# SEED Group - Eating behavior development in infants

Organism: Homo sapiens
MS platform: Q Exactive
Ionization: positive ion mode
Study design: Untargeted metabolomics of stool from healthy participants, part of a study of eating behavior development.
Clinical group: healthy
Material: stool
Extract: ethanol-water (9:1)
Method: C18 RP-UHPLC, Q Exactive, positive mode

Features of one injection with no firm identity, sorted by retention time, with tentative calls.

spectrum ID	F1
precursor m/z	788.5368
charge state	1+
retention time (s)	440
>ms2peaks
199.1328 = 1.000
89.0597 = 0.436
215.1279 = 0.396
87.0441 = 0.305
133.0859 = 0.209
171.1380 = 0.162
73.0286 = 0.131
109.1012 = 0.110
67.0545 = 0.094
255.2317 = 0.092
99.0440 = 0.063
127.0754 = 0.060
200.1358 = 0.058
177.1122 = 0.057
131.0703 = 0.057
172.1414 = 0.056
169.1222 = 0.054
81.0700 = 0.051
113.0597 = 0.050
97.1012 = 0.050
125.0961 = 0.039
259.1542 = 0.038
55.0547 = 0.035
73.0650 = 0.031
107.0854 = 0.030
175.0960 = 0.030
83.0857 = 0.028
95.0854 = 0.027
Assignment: Ion C38H78NO15+, likely [M+NH4]+ of C38H74O15; structure open. Confidence 0.82.
Annotated peaks: 255.2317 = C16H31O2+; 215.1279 = C11H19O4+; 199.1328 = C11H19O3+; 177.1122 = C8H17O4+; 171.1380 = C10H19O2+; 169.1222 = C10H17O2+; 131.0703 = C6H11O3+; 127.0754 = C7H11O2+; 113.0597 = C6H9O2+; 109.1012 = C8H13+; 99.0440 = C5H7O2+; 97.1012 = C7H13+; 89.0597 = C4H9O2+; 87.0441 = C4H7O2+; 81.0700 = C6H9+; 73.0286 = C3H5O2+; 67.0545 = C5H7+

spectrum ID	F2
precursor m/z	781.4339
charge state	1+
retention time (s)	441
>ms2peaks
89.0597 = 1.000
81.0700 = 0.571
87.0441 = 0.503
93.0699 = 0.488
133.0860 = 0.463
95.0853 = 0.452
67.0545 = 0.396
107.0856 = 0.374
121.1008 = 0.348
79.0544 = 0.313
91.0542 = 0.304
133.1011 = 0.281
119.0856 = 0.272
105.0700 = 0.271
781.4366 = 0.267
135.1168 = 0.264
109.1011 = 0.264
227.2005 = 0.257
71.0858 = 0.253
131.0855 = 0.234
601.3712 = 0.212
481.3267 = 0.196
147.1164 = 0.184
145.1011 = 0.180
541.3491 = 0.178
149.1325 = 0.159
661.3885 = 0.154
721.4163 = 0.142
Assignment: Neutral losses: C2H4O2 to 721.4163, C6H12O6 to 601.3712. Fragments with one fitting formula: 149.1325 C11H17+, 147.1164 C11H15+, 145.1011 C11H13+, 135.1168 C10H15+, 131.0855 C10H11+, 121.1008 C9H13+, 119.0856 C9H11+, 109.1011 C8H13+, 107.0856 C8H11+, 105.0700 C8H9+, 95.0853 C7H11+, 93.0699 C7H9+, 91.0542 C7H7+, 89.0597 C4H9O2+, 87.0441 C4H7O2+, 81.0700 C6H9+, 79.0544 C6H7+, 71.0858 C5H11+, 67.0545 C5H7+. Formula: undetermined. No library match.

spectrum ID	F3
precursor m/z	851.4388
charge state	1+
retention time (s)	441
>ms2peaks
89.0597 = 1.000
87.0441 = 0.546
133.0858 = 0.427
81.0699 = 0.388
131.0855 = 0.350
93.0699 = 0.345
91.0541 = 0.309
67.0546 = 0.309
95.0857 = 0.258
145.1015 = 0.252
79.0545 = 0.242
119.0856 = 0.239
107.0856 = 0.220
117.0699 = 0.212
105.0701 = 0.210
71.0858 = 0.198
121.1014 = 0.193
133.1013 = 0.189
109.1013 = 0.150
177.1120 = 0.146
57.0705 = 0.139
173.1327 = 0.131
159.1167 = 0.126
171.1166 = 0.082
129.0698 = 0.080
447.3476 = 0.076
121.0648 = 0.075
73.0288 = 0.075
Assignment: Fragments with one fitting formula: 173.1327 C13H17+, 171.1166 C13H15+, 159.1167 C12H15+, 145.1015 C11H13+, 131.0855 C10H11+, 129.0698 C10H9+, 121.1014 C9H13+, 119.0856 C9H11+, 117.0699 C9H9+, 109.1013 C8H13+, 107.0856 C8H11+, 105.0701 C8H9+, 95.0857 C7H11+, 93.0699 C7H9+, 91.0541 C7H7+, 89.0597 C4H9O2+, 87.0441 C4H7O2+, 81.0699 C6H9+, 79.0545 C6H7+, 73.0288 C3H5O2+, 71.0858 C5H11+, 67.0546 C5H7+, 57.0705 C4H9+. Formula: undetermined. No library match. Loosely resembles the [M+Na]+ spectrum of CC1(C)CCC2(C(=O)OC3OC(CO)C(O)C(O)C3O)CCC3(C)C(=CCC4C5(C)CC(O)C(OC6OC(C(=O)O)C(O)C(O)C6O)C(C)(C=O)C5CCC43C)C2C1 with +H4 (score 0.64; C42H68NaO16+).

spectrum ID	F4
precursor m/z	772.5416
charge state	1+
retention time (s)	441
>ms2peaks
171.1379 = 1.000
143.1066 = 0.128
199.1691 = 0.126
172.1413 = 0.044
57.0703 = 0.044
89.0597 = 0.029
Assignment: Tentatively CCCCCCCC(=O)OCCOCCOCCOCCOCCOCCOCCOCCOCCOCCOCCOC(=O)CCCCCCC or a related isomer (C38H74O14, [M+NH4]+). Confidence 0.52.
Chance of each structure for C38H74O14 [M+NH4]+: CCCCCCCC(=O)OCCOCCOCCOCCOCCOCCOCCOCCOCCOCCOCCOC(=O)CCCCCCC, p=0.28; CCCCCCCCCC(=O)OCCOCCOCCOCCOCCOCCOCCOCCOCCOCCOCCOC(=O)CCCCC, p=0.24; CCCCCCCC(=O)OCCOCCOCCOCCOCCOCCOCCOCCOCCOCCOCCOC(=O)C(CC)CCCC, p=0.14; CCCCC(CC)C(=O)OCCOCCOCCOCCOCCOCCOCCOCCOCCOCCOCCOC(=O)C(CC)CCCC, p=0.05; something else, p=0.29
Annotated peaks: 199.1691 = C12H23O2+; 171.1379 = C10H19O2+; 143.1066 = C8H15O2+; 57.0703 = C4H9+

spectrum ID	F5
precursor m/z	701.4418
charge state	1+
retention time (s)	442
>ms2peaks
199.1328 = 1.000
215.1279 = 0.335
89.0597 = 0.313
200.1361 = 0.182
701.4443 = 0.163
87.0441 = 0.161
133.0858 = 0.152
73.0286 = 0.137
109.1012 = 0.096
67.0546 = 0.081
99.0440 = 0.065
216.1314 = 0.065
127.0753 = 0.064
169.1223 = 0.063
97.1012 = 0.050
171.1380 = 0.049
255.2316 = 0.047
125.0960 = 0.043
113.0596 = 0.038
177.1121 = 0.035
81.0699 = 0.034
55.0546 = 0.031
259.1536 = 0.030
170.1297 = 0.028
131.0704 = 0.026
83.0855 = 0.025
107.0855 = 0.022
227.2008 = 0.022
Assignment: Ion C35H66NaO12+, likely [M+Na]+ of C35H66O12; structure open. Another ion of the same compound would help confirm this. Confidence 0.77.
Annotated peaks: 701.4443 = precursor; 255.2316 = C16H31O2+; 215.1279 = C11H19O4+; 199.1328 = C11H19O3+; 171.1380 = C10H19O2+; 169.1223 = C10H17O2+; 127.0753 = C7H11O2+; 125.0960 = C8H13O+; 109.1012 = C8H13+; 99.0440 = C5H7O2+; 97.1012 = C7H13+; 89.0597 = C4H9O2+; 87.0441 = C4H7O2+; 73.0286 = C3H5O2+; 67.0546 = C5H7+

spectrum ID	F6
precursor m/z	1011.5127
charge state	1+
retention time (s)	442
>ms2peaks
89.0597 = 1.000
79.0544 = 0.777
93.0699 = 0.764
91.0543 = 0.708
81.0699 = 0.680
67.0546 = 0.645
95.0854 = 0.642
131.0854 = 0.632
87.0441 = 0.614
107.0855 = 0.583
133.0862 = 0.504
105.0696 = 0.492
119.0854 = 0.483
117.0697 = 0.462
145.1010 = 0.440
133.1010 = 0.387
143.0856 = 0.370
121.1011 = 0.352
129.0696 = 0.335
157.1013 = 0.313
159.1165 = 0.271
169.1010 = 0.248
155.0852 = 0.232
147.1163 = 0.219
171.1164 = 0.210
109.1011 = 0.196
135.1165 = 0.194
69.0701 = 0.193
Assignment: Ion C49H80NaO20+, likely [M+Na]+ of C49H80O20; structure open. Another ion of the same compound would help confirm this. Confidence 0.70.
Annotated peaks: 171.1164 = C13H15+; 169.1010 = C13H13+; 159.1165 = C12H15+; 157.1013 = C12H13+; 155.0852 = C12H11+; 147.1163 = C11H15+; 145.1010 = C11H13+; 143.0856 = C11H11+; 135.1165 = C10H15+; 131.0854 = C10H11+; 129.0696 = C10H9+; 121.1011 = C9H13+; 119.0854 = C9H11+; 117.0697 = C9H9+; 109.1011 = C8H13+; 107.0855 = C8H11+; 105.0696 = C8H9+; 95.0854 = C7H11+; 93.0699 = C7H9+; 91.0543 = C7H7+; 89.0597 = C4H9O2+; 87.0441 = C4H7O2+; 81.0699 = C6H9+; 79.0544 = C6H7+; 69.0701 = C5H9+; 67.0546 = C5H7+

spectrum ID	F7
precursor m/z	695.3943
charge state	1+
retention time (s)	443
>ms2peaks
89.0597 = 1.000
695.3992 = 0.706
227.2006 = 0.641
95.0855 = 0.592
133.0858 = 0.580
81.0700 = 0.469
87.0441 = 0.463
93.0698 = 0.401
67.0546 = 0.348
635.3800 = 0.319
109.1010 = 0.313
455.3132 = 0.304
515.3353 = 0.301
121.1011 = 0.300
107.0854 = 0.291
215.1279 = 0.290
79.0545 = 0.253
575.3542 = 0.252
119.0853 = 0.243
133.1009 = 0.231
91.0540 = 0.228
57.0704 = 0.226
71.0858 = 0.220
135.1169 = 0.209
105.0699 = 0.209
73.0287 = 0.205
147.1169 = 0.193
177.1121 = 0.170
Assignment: Fragments with one fitting formula: 147.1169 C11H15+, 135.1169 C10H15+, 121.1011 C9H13+, 119.0853 C9H11+, 109.1010 C8H13+, 107.0854 C8H11+, 105.0699 C8H9+, 95.0855 C7H11+, 93.0698 C7H9+, 91.0540 C7H7+, 89.0597 C4H9O2+, 87.0441 C4H7O2+, 81.0700 C6H9+, 79.0545 C6H7+, 73.0287 C3H5O2+, 71.0858 C5H11+, 67.0546 C5H7+, 57.0704 C4H9+. Candidate ion formulas, none certain: C35H60NaO12+ (100% of fragment height). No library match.

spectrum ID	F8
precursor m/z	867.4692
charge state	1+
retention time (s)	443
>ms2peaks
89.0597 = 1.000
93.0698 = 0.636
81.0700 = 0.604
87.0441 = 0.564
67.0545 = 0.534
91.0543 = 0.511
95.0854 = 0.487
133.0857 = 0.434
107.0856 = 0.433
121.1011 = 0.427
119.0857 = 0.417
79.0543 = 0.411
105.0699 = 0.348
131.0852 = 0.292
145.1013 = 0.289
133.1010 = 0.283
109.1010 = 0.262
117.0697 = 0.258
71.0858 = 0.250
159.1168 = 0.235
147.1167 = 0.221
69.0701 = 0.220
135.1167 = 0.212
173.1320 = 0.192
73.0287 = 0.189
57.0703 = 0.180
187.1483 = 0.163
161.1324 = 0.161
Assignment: Ion C43H72NaO16+, likely [M+Na]+ of C43H72O16; structure open. Another ion of the same compound would help confirm this. Confidence 0.71.
Annotated peaks: 187.1483 = C14H19+; 173.1320 = C13H17+; 161.1324 = C12H17+; 159.1168 = C12H15+; 147.1167 = C11H15+; 145.1013 = C11H13+; 135.1167 = C10H15+; 131.0852 = C10H11+; 121.1011 = C9H13+; 119.0857 = C9H11+; 117.0697 = C9H9+; 109.1010 = C8H13+; 107.0856 = C8H11+; 105.0699 = C8H9+; 95.0854 = C7H11+; 93.0698 = C7H9+; 91.0543 = C7H7+; 89.0597 = C4H9O2+; 87.0441 = C4H7O2+; 81.0700 = C6H9+; 79.0543 = C6H7+; 73.0287 = C3H5O2+; 71.0858 = C5H11+; 69.0701 = C5H9+; 67.0545 = C5H7+; 57.0703 = C4H9+

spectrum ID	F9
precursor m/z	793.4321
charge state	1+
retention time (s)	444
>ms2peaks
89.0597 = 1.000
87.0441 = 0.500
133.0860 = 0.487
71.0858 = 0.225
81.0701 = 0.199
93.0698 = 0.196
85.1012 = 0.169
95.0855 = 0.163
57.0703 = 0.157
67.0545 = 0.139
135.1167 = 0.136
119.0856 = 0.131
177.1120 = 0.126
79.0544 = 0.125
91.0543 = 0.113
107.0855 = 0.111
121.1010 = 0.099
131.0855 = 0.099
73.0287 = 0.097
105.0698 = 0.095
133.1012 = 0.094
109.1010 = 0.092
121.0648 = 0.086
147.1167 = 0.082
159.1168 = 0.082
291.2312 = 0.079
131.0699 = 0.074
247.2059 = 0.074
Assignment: Fragments with one fitting formula: 159.1168 C12H15+, 147.1167 C11H15+, 135.1167 C10H15+, 131.0855 C10H11+, 121.1010 C9H13+, 119.0856 C9H11+, 109.1010 C8H13+, 107.0855 C8H11+, 105.0698 C8H9+, 95.0855 C7H11+, 93.0698 C7H9+, 91.0543 C7H7+, 89.0597 C4H9O2+, 87.0441 C4H7O2+, 85.1012 C6H13+, 81.0701 C6H9+, 79.0544 C6H7+, 73.0287 C3H5O2+, 71.0858 C5H11+, 67.0545 C5H7+, 57.0703 C4H9+. Formula: undetermined. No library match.

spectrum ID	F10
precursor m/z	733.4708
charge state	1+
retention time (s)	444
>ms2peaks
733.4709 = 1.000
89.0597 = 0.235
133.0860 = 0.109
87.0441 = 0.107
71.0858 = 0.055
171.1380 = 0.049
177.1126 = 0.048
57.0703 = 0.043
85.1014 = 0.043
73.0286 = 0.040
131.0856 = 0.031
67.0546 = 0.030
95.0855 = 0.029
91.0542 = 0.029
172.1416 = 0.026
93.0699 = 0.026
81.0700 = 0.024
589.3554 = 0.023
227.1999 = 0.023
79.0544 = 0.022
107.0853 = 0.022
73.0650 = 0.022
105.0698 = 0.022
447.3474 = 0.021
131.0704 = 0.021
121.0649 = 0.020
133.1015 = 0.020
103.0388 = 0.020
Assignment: Ion formula probably C36H70NaO13+. Another ion of the same compound would help confirm this. Confidence 0.72.
Annotated peaks: 733.4709 = precursor; 589.3554 = C28H54NaO11+; 227.1999 = C14H27O2+; 177.1126 = C8H17O4+; 171.1380 = C10H19O2+; 131.0856 = C10H11+; 131.0704 = C6H11O3+; 121.0649 = C8H9O+; 107.0853 = C8H11+; 105.0698 = C8H9+; 103.0388 = C4H7O3+; 95.0855 = C7H11+; 93.0699 = C7H9+; 91.0542 = C7H7+; 89.0597 = C4H9O2+; 87.0441 = C4H7O2+; 85.1014 = C6H13+; 81.0700 = C6H9+; 79.0544 = C6H7+; 73.0650 = C4H9O+; 73.0286 = C3H5O2+; 71.0858 = C5H11+; 67.0546 = C5H7+; 57.0703 = C4H9+

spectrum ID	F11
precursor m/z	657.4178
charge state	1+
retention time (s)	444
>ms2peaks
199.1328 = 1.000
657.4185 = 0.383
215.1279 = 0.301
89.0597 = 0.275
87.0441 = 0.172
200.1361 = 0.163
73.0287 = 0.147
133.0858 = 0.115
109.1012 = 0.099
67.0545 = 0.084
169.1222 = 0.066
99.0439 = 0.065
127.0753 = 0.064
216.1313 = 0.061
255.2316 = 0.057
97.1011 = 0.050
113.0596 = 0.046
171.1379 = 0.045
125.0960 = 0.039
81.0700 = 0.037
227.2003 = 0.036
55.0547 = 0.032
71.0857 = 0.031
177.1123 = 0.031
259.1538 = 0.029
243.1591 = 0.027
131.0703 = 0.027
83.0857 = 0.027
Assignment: Ion C33H62NaO11+, likely [M+Na]+ of C33H62O11; structure open. Another ion of the same compound would help confirm this. Confidence 0.79.
Annotated peaks: 657.4185 = precursor; 255.2316 = C16H31O2+; 215.1279 = C11H19O4+; 199.1328 = C11H19O3+; 171.1379 = C10H19O2+; 169.1222 = C10H17O2+; 127.0753 = C7H11O2+; 113.0596 = C6H9O2+; 109.1012 = C8H13+; 99.0439 = C5H7O2+; 97.1011 = C7H13+; 89.0597 = C4H9O2+; 87.0441 = C4H7O2+; 73.0287 = C3H5O2+; 67.0545 = C5H7+

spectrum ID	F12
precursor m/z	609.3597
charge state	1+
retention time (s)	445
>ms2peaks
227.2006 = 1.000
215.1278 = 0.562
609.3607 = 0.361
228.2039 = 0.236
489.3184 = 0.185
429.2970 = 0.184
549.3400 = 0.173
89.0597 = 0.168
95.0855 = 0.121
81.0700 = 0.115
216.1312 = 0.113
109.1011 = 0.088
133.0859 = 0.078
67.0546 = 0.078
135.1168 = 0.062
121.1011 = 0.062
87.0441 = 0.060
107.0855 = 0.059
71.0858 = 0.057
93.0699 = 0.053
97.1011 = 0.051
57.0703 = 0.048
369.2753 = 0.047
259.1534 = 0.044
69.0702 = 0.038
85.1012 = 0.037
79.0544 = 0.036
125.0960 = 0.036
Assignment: Neutral losses: C2H4O2 to 549.3400, C6H12O6 to 429.2970. Fragments with one fitting formula: 135.1168 C10H15+, 121.1011 C9H13+, 109.1011 C8H13+, 107.0855 C8H11+, 97.1011 C7H13+, 95.0855 C7H11+, 93.0699 C7H9+, 89.0597 C4H9O2+, 87.0441 C4H7O2+, 81.0700 C6H9+, 71.0858 C5H11+, 67.0546 C5H7+. Candidate ion formulas, none certain: C33H53O10+ (89% of fragment height). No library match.

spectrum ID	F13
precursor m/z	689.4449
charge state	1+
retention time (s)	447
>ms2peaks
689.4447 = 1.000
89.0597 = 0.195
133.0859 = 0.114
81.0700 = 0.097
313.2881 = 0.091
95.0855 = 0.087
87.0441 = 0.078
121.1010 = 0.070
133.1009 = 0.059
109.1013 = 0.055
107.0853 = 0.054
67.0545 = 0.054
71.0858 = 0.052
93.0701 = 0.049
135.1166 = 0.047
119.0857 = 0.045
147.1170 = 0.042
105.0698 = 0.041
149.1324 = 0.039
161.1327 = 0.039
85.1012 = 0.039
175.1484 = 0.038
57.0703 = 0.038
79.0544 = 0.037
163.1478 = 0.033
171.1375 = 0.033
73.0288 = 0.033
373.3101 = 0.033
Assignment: Ion formula probably C34H66NaO12+. Confidence 0.80.
Annotated peaks: 689.4447 = precursor; 373.3101 = C25H41O2+; 175.1484 = C13H19+; 171.1375 = C10H19O2+; 163.1478 = C12H19+; 161.1327 = C12H17+; 149.1324 = C11H17+; 147.1170 = C11H15+; 135.1166 = C10H15+; 121.1010 = C9H13+; 119.0857 = C9H11+; 109.1013 = C8H13+; 107.0853 = C8H11+; 105.0698 = C8H9+; 95.0855 = C7H11+; 93.0701 = C7H9+; 89.0597 = C4H9O2+; 87.0441 = C4H7O2+; 85.1012 = C6H13+; 81.0700 = C6H9+; 79.0544 = C6H7+; 73.0288 = C3H5O2+; 71.0858 = C5H11+; 67.0545 = C5H7+; 57.0703 = C4H9+

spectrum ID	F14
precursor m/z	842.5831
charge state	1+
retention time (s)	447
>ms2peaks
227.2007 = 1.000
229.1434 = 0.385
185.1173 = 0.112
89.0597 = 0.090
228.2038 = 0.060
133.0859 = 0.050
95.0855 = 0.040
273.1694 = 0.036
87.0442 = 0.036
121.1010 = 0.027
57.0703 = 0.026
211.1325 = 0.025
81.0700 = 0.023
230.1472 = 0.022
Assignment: Ion C42H84NO15+, likely [M+NH4]+ of C42H80O15; structure open. Confidence 0.78.
Chance of each structure for C42H80O15 [M+NH4]+: CCCCCCCCCCCC(=O)OCCOCCOCCOCCOCCOCCOCCOCCOCCOCCOC(=O)CCCCCCCCC(=O)O (in silico), p=0.18; something else, p=0.82
Annotated peaks: 229.1434 = C12H21O4+; 227.2007 = C14H27O2+; 185.1173 = C10H17O3+; 95.0855 = C7H11+; 89.0597 = C4H9O2+

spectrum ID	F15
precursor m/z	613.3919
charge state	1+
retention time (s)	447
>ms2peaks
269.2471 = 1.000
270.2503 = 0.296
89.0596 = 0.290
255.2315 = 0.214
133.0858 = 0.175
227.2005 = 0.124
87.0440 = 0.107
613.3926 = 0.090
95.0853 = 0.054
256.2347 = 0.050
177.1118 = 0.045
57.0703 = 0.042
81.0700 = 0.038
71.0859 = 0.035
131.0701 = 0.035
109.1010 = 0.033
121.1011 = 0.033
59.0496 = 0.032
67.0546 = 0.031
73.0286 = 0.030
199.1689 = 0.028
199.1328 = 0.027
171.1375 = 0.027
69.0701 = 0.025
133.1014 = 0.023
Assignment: Fragments with one fitting formula: 95.0853 C7H11+, 89.0596 C4H9O2+, 87.0440 C4H7O2+. Candidate ion formulas, none certain: C33H57O10+ (88% of fragment height). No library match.
